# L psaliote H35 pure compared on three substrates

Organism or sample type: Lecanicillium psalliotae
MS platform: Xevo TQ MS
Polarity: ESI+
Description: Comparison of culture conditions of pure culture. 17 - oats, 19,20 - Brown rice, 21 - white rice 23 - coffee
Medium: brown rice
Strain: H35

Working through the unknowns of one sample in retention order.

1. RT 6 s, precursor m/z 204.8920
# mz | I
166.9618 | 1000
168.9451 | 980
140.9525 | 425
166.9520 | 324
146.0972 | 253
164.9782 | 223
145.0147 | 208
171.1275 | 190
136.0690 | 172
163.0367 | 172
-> No annotation.

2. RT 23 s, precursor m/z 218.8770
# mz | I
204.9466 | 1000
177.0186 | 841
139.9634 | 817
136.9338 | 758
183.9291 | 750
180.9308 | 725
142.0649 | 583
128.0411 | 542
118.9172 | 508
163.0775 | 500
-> Unknown.

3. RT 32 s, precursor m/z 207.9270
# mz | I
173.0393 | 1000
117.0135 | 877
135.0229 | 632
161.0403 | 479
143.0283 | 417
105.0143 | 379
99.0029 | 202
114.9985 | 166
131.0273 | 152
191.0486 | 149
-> Reads as inorganic or metal-containing ion. This scan alone may not settle the call.

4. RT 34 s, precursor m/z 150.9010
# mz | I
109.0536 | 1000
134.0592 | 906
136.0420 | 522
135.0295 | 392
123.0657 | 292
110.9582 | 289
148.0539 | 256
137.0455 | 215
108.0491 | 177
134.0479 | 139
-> No annotation.

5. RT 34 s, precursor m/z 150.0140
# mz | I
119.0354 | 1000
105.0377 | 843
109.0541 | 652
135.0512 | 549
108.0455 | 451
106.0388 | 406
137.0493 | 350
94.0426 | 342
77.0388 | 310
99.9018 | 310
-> By mass alone: 77.0388 C6H5+.

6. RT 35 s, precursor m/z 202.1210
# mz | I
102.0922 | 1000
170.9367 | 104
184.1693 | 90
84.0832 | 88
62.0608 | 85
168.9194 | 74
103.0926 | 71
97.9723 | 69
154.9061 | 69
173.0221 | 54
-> By mass alone: 102.0922 C5H12NO+, 62.0608 C2H8NO+.

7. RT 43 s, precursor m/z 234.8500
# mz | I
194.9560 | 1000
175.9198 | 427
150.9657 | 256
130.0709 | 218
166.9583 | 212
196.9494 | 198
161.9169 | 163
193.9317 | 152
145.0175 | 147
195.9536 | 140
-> Tentative composition C3HBrNaO2S2+. Some main peaks are unassigned, so the spectrum may be mixed.

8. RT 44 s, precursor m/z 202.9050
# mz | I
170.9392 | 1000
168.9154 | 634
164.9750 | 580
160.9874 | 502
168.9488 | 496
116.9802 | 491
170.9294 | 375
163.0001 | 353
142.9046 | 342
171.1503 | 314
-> Reads as inorganic or metal-containing ion.

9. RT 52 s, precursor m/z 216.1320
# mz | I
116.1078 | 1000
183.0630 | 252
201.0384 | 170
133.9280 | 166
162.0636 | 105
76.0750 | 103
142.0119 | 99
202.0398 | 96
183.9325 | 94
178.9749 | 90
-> By mass alone: 116.1078 C6H14NO+.

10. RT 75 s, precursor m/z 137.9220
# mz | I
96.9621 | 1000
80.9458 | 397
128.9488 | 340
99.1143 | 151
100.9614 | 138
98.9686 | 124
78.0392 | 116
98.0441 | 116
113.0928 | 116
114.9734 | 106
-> Reads as inorganic or metal-containing ion. This scan alone may not settle the call.

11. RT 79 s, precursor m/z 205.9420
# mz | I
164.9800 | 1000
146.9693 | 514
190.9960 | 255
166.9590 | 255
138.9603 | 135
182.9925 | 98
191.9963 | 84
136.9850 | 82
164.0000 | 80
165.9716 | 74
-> Reads as inorganic or metal-containing ion.

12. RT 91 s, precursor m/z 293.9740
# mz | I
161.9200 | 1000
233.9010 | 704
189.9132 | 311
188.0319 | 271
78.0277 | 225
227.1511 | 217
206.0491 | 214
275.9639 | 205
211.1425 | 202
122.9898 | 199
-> Reads as inorganic or metal-containing ion.

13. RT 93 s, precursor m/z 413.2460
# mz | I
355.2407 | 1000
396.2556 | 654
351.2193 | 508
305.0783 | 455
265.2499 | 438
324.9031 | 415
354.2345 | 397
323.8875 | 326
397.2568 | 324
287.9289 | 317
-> Unknown.

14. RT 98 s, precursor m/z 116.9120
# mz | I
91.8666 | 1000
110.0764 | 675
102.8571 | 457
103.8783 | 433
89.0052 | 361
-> Reads as inorganic or metal-containing ion.

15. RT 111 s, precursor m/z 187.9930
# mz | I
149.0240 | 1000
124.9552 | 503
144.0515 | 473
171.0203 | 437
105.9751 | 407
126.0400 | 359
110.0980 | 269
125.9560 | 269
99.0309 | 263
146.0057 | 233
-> Not annotated.

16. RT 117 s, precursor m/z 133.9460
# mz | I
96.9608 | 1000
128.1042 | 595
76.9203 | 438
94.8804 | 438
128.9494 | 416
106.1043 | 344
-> Reads as inorganic or metal-containing ion.

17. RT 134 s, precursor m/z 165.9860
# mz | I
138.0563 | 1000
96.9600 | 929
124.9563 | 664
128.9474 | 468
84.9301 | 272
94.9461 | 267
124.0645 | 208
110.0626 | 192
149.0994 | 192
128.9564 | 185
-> Unknown.

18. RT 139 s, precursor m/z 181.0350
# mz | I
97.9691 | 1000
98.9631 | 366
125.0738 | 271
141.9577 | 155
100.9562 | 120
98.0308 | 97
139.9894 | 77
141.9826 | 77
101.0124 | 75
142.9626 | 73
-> Reads as inorganic or metal-containing ion.

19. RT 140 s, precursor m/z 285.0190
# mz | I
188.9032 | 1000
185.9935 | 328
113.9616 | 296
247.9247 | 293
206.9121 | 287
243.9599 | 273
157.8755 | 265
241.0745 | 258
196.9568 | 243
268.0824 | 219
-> Reads as inorganic or metal-containing ion.

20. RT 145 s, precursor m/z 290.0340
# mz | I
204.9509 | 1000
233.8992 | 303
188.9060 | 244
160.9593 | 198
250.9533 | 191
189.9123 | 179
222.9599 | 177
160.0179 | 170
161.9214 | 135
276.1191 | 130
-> Reads as inorganic or metal-containing ion.

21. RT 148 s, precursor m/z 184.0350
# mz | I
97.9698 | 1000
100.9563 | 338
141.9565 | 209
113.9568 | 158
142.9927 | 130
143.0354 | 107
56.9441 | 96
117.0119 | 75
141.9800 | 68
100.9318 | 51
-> Reads as inorganic or metal-containing ion.

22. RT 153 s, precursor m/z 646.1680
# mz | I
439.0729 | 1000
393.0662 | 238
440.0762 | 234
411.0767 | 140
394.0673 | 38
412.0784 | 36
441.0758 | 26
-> Unassigned.

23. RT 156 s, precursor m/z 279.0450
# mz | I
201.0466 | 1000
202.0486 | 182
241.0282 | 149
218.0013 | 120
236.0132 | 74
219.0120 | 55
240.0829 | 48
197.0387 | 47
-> Tentative formulas, best first: C12H11N2O4S+, score 0.13.

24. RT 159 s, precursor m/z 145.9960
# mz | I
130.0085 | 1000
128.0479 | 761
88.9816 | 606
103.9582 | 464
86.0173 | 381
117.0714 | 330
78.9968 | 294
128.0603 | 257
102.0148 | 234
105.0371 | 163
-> Unknown.

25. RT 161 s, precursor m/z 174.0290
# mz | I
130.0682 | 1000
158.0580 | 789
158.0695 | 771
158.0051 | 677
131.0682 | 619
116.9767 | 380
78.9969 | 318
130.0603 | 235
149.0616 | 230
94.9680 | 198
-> No annotation.

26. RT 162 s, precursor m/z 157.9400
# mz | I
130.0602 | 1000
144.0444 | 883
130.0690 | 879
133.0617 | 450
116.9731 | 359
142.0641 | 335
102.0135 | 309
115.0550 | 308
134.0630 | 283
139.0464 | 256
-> Unassigned.

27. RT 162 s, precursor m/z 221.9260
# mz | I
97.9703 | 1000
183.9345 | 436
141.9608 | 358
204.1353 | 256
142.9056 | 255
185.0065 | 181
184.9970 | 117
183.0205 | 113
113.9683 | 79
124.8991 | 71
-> Reads as inorganic or metal-containing ion.

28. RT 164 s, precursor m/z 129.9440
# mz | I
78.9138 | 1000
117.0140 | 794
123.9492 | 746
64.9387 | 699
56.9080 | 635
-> Reads as inorganic or metal-containing ion.

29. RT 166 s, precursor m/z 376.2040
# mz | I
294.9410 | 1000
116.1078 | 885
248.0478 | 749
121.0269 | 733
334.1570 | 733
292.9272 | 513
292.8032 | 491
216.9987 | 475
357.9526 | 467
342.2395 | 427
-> Neutral losses: C3H6 to 334.1570. By mass alone: 116.1078 C6H14NO+.

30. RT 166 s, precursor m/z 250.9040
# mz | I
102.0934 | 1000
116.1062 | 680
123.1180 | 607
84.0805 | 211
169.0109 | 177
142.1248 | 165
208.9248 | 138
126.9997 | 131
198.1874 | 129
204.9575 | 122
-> Unknown.
